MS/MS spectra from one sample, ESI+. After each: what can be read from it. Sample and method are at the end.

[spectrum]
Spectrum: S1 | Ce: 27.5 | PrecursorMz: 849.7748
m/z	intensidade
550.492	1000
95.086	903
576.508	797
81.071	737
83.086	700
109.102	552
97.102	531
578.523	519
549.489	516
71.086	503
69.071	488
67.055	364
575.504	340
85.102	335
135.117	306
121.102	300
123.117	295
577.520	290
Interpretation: The ion is C53H102NO6+. Class: Glycerolipids. What was isolated is the M+1 isotope of that ion. Estimated probability 0.98. It comes off at 1329 s.

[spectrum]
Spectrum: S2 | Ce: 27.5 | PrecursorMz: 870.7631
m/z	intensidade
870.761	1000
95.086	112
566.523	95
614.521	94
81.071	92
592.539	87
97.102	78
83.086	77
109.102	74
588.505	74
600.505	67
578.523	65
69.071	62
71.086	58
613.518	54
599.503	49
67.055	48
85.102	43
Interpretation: Best ion formula, uncertain: C54H102NaO6+. It comes off at 1316 s.

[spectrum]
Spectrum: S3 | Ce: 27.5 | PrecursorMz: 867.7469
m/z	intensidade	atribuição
867.742	1000	C54H100NaO6+ (precursor)
95.086	828	C7H11+
567.527	680
81.071	613	C6H9+
83.086	564	C6H11+
593.542	536
109.102	507	C8H13+
568.529	485
71.086	480	C5H11+
579.526	463
97.102	458	C7H13+
594.545	447
566.523	434
580.530	397
69.071	328	C5H9+
85.102	327	C6H13+
123.117	290
96.089	270
Interpretation: Best ion formula, uncertain: C54H100NaO6+. The spectrum may be mixed. It comes off at 1327 s.

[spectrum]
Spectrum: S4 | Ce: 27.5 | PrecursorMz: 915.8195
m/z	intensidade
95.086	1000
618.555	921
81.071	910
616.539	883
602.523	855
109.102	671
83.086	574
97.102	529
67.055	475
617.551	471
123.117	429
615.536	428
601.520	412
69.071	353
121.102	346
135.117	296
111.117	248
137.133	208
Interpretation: Best ion formula, uncertain: C58H108NO6+. It comes off at 1326 s.

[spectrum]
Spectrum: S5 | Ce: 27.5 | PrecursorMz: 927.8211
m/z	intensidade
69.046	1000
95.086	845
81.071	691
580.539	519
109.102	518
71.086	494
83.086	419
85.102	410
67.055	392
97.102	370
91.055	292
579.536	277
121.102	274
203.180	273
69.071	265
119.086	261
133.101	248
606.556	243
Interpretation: The ion is C59H108NO6+. What was isolated is the M+1 isotope of that ion. Estimated probability 0.98. It comes off at 1319 s.

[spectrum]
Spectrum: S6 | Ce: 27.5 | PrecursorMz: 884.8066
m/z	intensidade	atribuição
71.086	1000	C5H11+
85.102	744	C6H13+
627.535	568	C41H71O4+
95.086	547	C7H11+
81.071	533	C6H9+
67.055	352	C5H7+
109.102	305	C8H13+
83.086	291	C6H11+
121.102	279
93.071	231	C7H9+
69.071	225	C5H9+
601.519	225
97.102	221	C7H13+
135.117	212
123.117	178
107.086	174	C8H11+
599.504	174
537.525	162	C35H69O3+
Interpretation: Best ion formula, uncertain: C57H106NO5+. It comes off at 1313 s.

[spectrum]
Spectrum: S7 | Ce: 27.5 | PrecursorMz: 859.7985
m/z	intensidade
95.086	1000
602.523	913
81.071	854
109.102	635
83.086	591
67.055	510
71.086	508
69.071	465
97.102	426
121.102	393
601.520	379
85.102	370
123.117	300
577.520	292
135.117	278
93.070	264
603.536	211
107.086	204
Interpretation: Best ion formula, uncertain: C55H104NO5+. It comes off at 1327 s.

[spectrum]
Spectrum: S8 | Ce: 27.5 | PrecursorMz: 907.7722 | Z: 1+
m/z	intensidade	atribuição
907.774	1000	C57H104NaO6+ (precursor)
625.517	214	C39H70NaO4+
603.536	153
623.502	111	C39H68NaO4+
95.086	91	C7H11+
81.071	77	C6H9+
627.533	73	C39H72NaO4+
601.520	73
605.551	71
109.102	59	C8H13+
83.086	53	C6H11+
67.055	46	C5H7+
97.102	44	C7H13+
100.864	43
69.071	40	C5H9+
121.102	36
135.117	35
265.253	34	C18H33O+
Interpretation: C57H104NaO6+; most likely C57H104O6 as [M+Na]+. No structure assigned. Estimated probability 0.94. It comes off at 1315 s.

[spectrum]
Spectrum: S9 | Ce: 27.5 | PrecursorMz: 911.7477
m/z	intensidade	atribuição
654.555	1000
95.086	682	C7H11+
81.071	626	C6H9+
71.086	565	C5H11+
85.102	466	C6H13+
67.055	447	C5H7+
121.102	416
83.086	384	C6H11+
653.551	382	C38H78KO5+
69.071	349	C5H9+
109.102	339	C8H13+
843.742	327
135.117	314
97.102	295	C7H13+
91.055	295	C7H7+
93.071	269	C7H9+
105.070	235	C8H9+
119.086	231	C9H11+
Interpretation: The ion is C56H104KO6+. This ion alone may not settle the call. Estimated probability 0.98. The spectrum may be mixed. It comes off at 1329 s.

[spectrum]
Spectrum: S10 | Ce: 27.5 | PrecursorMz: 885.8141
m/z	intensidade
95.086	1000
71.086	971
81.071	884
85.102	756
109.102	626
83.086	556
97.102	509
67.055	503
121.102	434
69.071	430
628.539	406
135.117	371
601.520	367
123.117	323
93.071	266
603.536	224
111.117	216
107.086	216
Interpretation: Best ion formula, uncertain: C57H106NO5+. It comes off at 1313 s.

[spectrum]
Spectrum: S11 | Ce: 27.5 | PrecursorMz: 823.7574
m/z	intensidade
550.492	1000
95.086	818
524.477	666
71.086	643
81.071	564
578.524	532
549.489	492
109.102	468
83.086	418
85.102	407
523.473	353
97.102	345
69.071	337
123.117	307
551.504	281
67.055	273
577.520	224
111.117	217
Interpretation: The ion is C51H100NO6+. Class: Glycerolipids. What was isolated is the M+1 isotope of that ion. Estimated probability 0.91. It comes off at 1330 s.

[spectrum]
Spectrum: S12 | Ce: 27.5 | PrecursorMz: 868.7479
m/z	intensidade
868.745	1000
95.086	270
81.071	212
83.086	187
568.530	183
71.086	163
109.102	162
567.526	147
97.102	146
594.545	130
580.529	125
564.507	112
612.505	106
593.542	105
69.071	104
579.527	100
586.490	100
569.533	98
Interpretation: Fragments with one fitting formula: 109.102 C8H13+, 97.102 C7H13+, 95.086 C7H11+, 83.086 C6H11+, 81.071 C6H9+, 71.086 C5H11+, 69.071 C5H9+. No formula scored well. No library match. The spectrum may be mixed. It comes off at 1327 s.

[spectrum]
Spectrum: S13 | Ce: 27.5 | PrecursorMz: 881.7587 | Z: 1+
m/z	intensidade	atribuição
881.759	1000	C55H102NaO6+ (precursor)
625.518	157	C39H70NaO4+
599.502	155	C37H68NaO4+
577.520	145
603.536	111
95.086	82	C7H11+
597.486	68	C37H66NaO4+
81.070	58	C6H9+
97.973	54
83.086	54	C6H11+
109.102	53	C8H13+
575.504	45
97.102	43	C7H13+
579.535	43
71.086	42	C5H11+
601.518	35	C37H70NaO4+
265.253	34	C18H33O+
85.102	32	C6H13+
Interpretation: C55H102NaO6+; most likely C55H102O6 as [M+Na]+. No structure assigned. Estimated probability 0.88. It comes off at 1318 s.

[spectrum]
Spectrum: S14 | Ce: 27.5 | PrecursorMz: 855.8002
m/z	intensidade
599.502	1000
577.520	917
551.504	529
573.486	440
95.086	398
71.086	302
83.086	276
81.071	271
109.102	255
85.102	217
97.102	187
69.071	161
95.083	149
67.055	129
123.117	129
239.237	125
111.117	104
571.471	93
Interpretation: Fragments with one fitting formula: 111.117 C8H15+, 109.102 C8H13+, 97.102 C7H13+, 95.086 C7H11+, 85.102 C6H13+, 83.086 C6H11+, 81.071 C6H9+, 71.086 C5H11+, 69.071 C5H9+, 67.055 C5H7+. No formula scored well. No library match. The spectrum may be mixed. It comes off at 1316 s.

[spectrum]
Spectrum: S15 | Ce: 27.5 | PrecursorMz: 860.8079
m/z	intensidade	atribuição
71.086	1000	C5H11+
85.102	761	C6H13+
83.086	278	C6H11+
563.541	243	C37H71O3+
97.102	243	C7H13+
69.071	223	C5H9+
95.086	184	C7H11+
81.071	184	C6H9+
561.525	164	C37H69O3+
111.117	128	C8H15+
109.102	127	C8H13+
99.117	123	C7H15+
601.520	115
67.055	104	C5H7+
99.081	89	C6H11O+
123.117	78
121.102	73
113.133	68	C8H17+
Interpretation: C55H106NO5+; most likely C55H102O5 as [M+NH4]+. No structure assigned. Estimated probability 0.81. It comes off at 1331 s.

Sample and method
Source: Homo sapiens
Mass spectrometer: Thermo Q Exactive Orbitrap
Sample metadata: clinical group: healthy; extract: hexane phase (neutral lipids); material: adipose tissue; extraction phase: HEX; sample source: Gluteal WAT; chromatography: Reversed phase; Thermo Accucore C18 (150 x 2.1mm,2.6um)
Title: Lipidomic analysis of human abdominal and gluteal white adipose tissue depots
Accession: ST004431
